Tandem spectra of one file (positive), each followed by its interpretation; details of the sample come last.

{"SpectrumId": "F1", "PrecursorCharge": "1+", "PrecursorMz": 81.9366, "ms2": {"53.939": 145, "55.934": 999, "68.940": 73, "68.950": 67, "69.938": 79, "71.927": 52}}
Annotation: Reads as inorganic or metal-containing ion. Confidence 0.80. It comes off at 0.1 min.

{"SpectrumId": "F2", "PrecursorCharge": "1+", "PrecursorMz": 181.0955, "ms2": {"51.022": [185, "C4H3+ loss of C5H10N2O2"], "53.978": 450, "55.053": [259, "C4H7+ loss of C5H6N2O2"], "55.934": 315, "56.013": [172, "C2H2NO+ loss of C7H11NO"], "65.038": [199, "C5H5+ loss of C4H8N2O2"], "67.039": 73, "70.064": [999, "C4H8N+ loss of C5H5NO2"], "77.040": 68, "80.046": 332}}
Annotation: Ion formula C9H13N2O2+; adduct and structure open. This scan alone may not settle the call. Confidence 0.98. It comes off at 0.7 min.

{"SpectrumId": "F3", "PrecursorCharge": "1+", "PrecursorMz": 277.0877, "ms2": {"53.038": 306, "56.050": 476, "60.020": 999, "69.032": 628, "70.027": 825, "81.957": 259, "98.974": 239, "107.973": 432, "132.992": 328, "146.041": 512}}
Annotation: Low-mass fragments fit 56.050 C3H6N+. No confident formula. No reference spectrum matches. It comes off at 0.4 min.

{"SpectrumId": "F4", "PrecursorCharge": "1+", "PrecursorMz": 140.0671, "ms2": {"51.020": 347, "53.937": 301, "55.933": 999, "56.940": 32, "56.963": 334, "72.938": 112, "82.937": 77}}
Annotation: Reads as inorganic or metal-containing ion. Confidence 0.80. It comes off at 0.5 min.

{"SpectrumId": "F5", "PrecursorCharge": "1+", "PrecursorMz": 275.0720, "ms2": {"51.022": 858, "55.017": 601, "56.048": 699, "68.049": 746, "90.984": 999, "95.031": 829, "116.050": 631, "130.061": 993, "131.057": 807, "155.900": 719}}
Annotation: Low-mass fragments fit 56.048 C3H6N+, 55.017 C3H3O+. No confident formula. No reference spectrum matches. It comes off at 0.5 min.

{"SpectrumId": "F6", "PrecursorCharge": "1+", "PrecursorMz": 277.1169, "ms2": {"51.023": [633, "C4H3+"], "55.015": 390, "65.038": [349, "C5H5+"], "68.049": [332, "C4H6N+"], "77.037": [999, "C6H5+"], "79.056": 542, "91.055": [704, "C7H7+ loss of C7H10N2O4"], "103.049": [377, "C3H7N2O2+ loss of C11H10O2"], "105.031": [426, "C2H5N2O3+ loss of C12H12O"], "107.049": [934, "C7H7O+ loss of C7H10N2O3"]}}
Annotation: Tentative composition C14H17N2O4+. Confidence 0.57. It comes off at 0.7 min.

{"SpectrumId": "F7", "PrecursorCharge": "1+", "PrecursorMz": 240.0849, "ms2": {"51.024": [471, "C4H3+ loss of C7H11NO5"], "53.038": [218, "C4H5+ loss of C7H9NO5"], "54.038": 185, "56.048": [306, "C3H6N+ loss of C8H8O5"], "65.038": [575, "C5H5+ loss of C6H9NO5"], "66.032": [209, "C4H4N+ loss of C7H10O5"], "66.043": 227, "67.040": 165, "77.038": [999, "C6H5+ loss of C5H9NO5"], "80.048": [222, "C5H6N+ loss of C6H8O5"]}}
Annotation: Tentative composition C11H14NO5+. Confidence 0.57. It comes off at 0.5 min.

{"SpectrumId": "F8", "PrecursorCharge": "1+", "PrecursorMz": 155.0806, "ms2": {"54.034": [641, "C3H4N+ loss of C4H7NO2"], "55.934": 595, "56.012": [451, "C2H2NO+ loss of C5H9NO"], "64.014": 321, "65.037": [935, "C5H5+ loss of C2H6N2O2"], "70.061": 242, "71.064": 302, "80.050": [999, "C5H6N+ loss of C2H5NO2"], "139.903": 999, "141.908": 355}}
Annotation: Ion C7H11N2O2+, likely [M+H]+ of C7H10N2O2; structure open. Confidence 0.71. It comes off at 0.6 min.

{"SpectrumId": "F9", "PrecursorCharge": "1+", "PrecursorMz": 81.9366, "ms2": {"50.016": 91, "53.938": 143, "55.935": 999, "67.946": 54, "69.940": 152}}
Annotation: Reads as inorganic or metal-containing ion. Confidence 0.80. It comes off at 0.7 min.

{"SpectrumId": "F10", "PrecursorCharge": "1+", "PrecursorMz": 118.0853, "ms2": {"55.934": 443, "57.058": 478, "58.066": [999, "C3H8N+ loss of C2H4O2"]}}
Annotation: Ion formula C5H12NO2+; adduct and structure open. Confidence 1.00. It comes off at 0.1 min.

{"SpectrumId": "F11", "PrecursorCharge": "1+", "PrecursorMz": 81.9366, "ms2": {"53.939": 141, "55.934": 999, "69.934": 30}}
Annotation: Reads as inorganic or metal-containing ion. Confidence 0.80. It comes off at 0.1 min.

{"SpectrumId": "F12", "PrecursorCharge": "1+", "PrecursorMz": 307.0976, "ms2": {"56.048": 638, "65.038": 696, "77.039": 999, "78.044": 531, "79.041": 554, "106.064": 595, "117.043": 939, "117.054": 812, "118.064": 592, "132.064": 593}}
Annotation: Low-mass fragments fit 132.064 C5H10NO3+, 117.054 C5H9O3+, 77.039 C6H5+, 56.048 C3H6N+. No confident formula. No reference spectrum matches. It comes off at 0.5 min.

{"SpectrumId": "F13", "PrecursorCharge": "1+", "PrecursorMz": 118.0853, "ms2": {"50.012": 103, "51.024": [343, "C4H3+ loss of CH9NO2"], "56.048": [129, "C3H6N+ loss of C2H6O2"], "58.066": [999, "C3H8N+ loss of C2H4O2"], "62.015": 97, "63.021": 251, "63.030": 60, "69.952": 382, "76.019": 136, "92.902": 186}}
Annotation: Tentative composition C5H12NO2+. Confidence 0.73. It comes off at 0.7 min.

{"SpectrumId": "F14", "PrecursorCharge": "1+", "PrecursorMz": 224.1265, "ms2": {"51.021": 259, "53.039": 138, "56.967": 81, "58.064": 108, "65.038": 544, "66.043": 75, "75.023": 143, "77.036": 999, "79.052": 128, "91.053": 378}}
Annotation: Ion formula C12H18NO3+; adduct and structure open. This scan alone may not settle the call. Much of the strong signal is not assigned to this ion. It comes off at 0.2 min.

{"SpectrumId": "F15", "PrecursorCharge": "1+", "PrecursorMz": 296.1328, "ms2": {"71.060": [225, "C3H7N2+"], "82.038": [165, "C3H4N3+"], "93.031": 358, "94.041": [486, "C4H4N3+"], "120.042": 999, "121.050": 457, "122.059": [476, "C7H8NO+ loss of C5H10N4O3"], "123.063": 201, "164.090": [535, "C6H14NO4+ loss of C6H4N4"], "165.088": 187}}
Annotation: [M+H]+ of C12H17N5O4, probably N6,N6-Dimethyladenosine, CN(C)c1ncnc2c1ncn2C1OC(CO)C(O)C1O. Confidence 0.74. It comes off at 0.8 min.
Chance of each structure for C12H17N5O4 [M+H]+: 0.74 N6,N6-Dimethyladenosine, CN(C)c1ncnc2c1ncn2C1OC(CO)C(O)C1O | 0.26 not listed

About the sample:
Sample origin: Antarctic bacteria
Instrument: Agilent QTOF
Preparation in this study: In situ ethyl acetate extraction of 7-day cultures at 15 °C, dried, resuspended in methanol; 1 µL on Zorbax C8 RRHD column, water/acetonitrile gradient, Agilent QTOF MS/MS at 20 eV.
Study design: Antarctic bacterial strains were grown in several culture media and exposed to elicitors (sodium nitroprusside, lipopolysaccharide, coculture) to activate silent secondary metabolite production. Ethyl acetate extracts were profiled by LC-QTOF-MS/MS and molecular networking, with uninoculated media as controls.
Medium: CGA
Treatment: sodium nitroprusside (SNP)
Data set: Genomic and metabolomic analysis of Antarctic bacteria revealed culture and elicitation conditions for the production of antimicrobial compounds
Tags: Metabolome, Antarctic, Bacteria
Repository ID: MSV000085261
